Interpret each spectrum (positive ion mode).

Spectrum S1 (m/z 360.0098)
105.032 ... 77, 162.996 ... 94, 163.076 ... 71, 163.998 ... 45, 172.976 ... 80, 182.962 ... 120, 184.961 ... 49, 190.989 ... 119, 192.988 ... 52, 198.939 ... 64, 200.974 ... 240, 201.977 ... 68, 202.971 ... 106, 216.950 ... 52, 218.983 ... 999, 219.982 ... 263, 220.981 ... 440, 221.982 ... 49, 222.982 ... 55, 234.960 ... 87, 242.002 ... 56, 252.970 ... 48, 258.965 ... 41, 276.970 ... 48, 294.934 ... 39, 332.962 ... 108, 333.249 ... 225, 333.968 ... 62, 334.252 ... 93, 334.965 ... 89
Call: Likely inorganic or metal-containing ion. RT = 13 s

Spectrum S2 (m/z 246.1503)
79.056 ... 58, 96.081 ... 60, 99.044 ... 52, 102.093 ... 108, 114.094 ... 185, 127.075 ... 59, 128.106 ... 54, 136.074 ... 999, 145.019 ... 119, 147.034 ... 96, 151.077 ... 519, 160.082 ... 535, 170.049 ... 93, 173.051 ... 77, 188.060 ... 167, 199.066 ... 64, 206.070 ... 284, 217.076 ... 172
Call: Small ions: 114.094 C6H12NO+, 79.056 C6H7+. RT = 64 s

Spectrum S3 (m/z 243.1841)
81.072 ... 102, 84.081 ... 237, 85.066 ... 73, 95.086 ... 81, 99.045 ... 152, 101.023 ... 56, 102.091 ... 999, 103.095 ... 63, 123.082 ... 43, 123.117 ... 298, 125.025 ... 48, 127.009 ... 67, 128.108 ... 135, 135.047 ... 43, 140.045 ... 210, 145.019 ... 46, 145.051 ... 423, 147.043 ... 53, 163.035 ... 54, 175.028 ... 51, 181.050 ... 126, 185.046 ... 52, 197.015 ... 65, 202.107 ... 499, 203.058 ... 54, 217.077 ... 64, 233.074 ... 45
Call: Small ions: 84.081 C5H10N+, 81.072 C6H9+. Possible markers: 84.081 (lysine or pipecolate immonium). RT = 69 s

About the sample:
Source: Homo sapiens
Mass spectrometer: maXis
Preparation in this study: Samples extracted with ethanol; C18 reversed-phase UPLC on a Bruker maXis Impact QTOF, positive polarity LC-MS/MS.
This injection: clinical group: healthy late preterm infant; method: C18 RP-UPLC maXis Impact positive mode; material: oral cavity swab
Repository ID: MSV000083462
